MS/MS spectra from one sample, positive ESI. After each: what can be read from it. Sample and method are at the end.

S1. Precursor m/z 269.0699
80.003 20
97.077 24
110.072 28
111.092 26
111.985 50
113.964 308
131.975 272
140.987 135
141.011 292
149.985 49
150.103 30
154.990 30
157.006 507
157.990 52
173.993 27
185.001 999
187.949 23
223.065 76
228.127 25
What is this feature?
Reads as iron adduct ion (FeC9H17N4O2+). Estimated probability 0.64. Eluted at 599 s.

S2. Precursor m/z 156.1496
81.070 41 C6H9+ (loss of C2H9N3)
83.061 22
85.077 43 C4H9N2+ (loss of C4H9N)
95.061 30
96.045 22
96.081 51 C6H10N+ (loss of C2H8N2)
97.077 86 C5H9N2+ (loss of C3H9N)
98.072 35
98.097 725 C6H12N+ (loss of C2H6N2)
99.092 20
110.072 999
111.092 148 C6H11N2+ (loss of C2H7N)
112.087 59 C5H10N3+ (loss of C3H8)
113.071 66
113.091 23
113.108 162 C6H13N2+ (loss of C2H5N)
113.964 49
114.067 22
114.103 52 C5H12N3+ (loss of C3H6)
115.106 58
138.102 36
139.087 37
139.123 201 C8H15N2+ (loss of NH3)
156.150 164 precursor
Best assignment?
Likely formula C8H17N3 ([M+H]+, ion C8H18N3+). Estimated probability 0.82. Eluted at 602 s.

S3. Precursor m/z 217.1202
83.061 32 C4H7N2+
85.051 230
95.061 45 C5H7N2+
98.072 37 C4H8N3+
108.056 28 C5H6N3+
109.076 31 C6H9N2+
110.072 382 C5H8N3+
111.080 132
122.072 36
123.067 99 C5H7N4+ (loss of C5H6N2)
131.061 30 C8H7N2+ (loss of C2H6N4)
133.076 377 C8H9N2+ (loss of C2H4N4)
134.072 140
134.084 72
135.067 83 C6H7N4+ (loss of C4H6N2)
148.087 34 C8H10N3+ (loss of C2H3N3)
149.082 101 C7H9N4+ (loss of C3H4N2)
158.071 628 C9H8N3+ (loss of CH5N3)
159.067 39 C8H7N4+ (loss of C2H6N2)
174.078 34 C8H8N5+ (loss of C2H5N)
174.103 38
175.098 695 C9H11N4+ (loss of CH2N2)
176.092 126
176.105 37
177.100 107 C8H11N5+•
190.109 43 C9H12N5+ (loss of HCN)
200.093 98 C10H10N5+ (loss of NH3)
217.120 999 precursor
Identity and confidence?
Likely formula C10H12N6 ([M+H]+, ion C10H13N6+). Estimated probability 0.78. Eluted at 599 s.

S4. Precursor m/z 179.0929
83.061 24
94.066 23
95.061 370 C5H7N2+ (loss of C3H4N2O)
96.056 29
96.081 24
97.077 56 C5H9N2+ (loss of C3H2N2O)
109.076 31
110.072 76 C5H8N3+ (loss of C3H3NO)
111.092 76 C6H11N2+ (loss of C2N2O)
112.088 34
120.056 56
121.076 46 C7H9N2+ (loss of CH2N2O)
122.072 21
136.087 142
137.082 999
137.106 74
138.103 194
139.110 26
152.118 23
161.082 32
162.102 105
179.093 135 precursor
Identity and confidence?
Likely formula C8H10N4O ([M+H]+, ion C8H11N4O+). Estimated probability 0.82. Eluted at 601 s.

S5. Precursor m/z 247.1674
83.061 35
95.061 42 C5H7N2+
97.076 57 C5H9N2+
109.076 64 C6H9N2+
110.072 98 C5H8N3+
111.092 88 C6H11N2+
112.087 99 C5H10N3+
123.092 40 C7H11N2+
124.087 999
136.087 87
137.082 53
138.103 121 C7H12N3+
148.087 74 C8H10N3+ (loss of C4H9N3)
149.082 31
150.103 41 C8H12N3+ (loss of C4H7N3)
151.098 52 C7H11N4+ (loss of C5H8N2)
162.103 66 C9H12N3+ (loss of C3H7N3)
163.098 76 C8H11N4+ (loss of C4H8N2)
164.119 96 C9H14N3+ (loss of C3H5N3)
165.114 61 C8H13N4+ (loss of C4H6N2)
177.113 47
179.130 40 C9H15N4+ (loss of C3H4N2)
189.114 70 C10H13N4+ (loss of C2H6N2)
204.126 51
205.145 30
206.142 35
230.141 48 C12H16N5+ (loss of NH3)
247.167 238 precursor
Which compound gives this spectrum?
Ion formula probably C12H19N6+. Estimated probability 0.57. Eluted at 601 s.

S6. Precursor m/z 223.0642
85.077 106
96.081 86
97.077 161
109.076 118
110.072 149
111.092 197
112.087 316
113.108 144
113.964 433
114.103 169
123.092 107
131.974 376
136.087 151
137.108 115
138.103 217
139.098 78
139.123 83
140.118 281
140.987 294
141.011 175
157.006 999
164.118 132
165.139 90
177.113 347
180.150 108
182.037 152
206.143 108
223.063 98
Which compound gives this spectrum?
Reads as iron adduct ion (FeC8H18NONa+). Estimated probability 0.90. Eluted at 597 s.

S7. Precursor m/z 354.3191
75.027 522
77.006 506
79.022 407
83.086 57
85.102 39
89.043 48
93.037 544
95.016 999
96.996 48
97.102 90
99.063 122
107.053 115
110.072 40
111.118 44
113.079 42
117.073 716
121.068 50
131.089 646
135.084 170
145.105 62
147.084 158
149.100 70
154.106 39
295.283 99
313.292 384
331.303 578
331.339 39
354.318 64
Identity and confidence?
Fragments with one fitting formula: 97.102 C7H13+, 83.086 C6H11+. Eluted at 598 s.

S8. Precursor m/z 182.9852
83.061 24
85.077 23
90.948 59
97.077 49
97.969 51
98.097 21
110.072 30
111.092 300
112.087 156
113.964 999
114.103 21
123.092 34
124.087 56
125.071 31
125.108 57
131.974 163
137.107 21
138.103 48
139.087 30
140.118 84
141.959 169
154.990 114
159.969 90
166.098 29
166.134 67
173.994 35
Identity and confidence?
Likely inorganic or metal-containing ion. This scan alone may not settle the call. Estimated probability 0.78. Eluted at 602 s.

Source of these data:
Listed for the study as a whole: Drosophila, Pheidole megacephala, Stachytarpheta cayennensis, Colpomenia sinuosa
MS platform: Q Exactive
Preparation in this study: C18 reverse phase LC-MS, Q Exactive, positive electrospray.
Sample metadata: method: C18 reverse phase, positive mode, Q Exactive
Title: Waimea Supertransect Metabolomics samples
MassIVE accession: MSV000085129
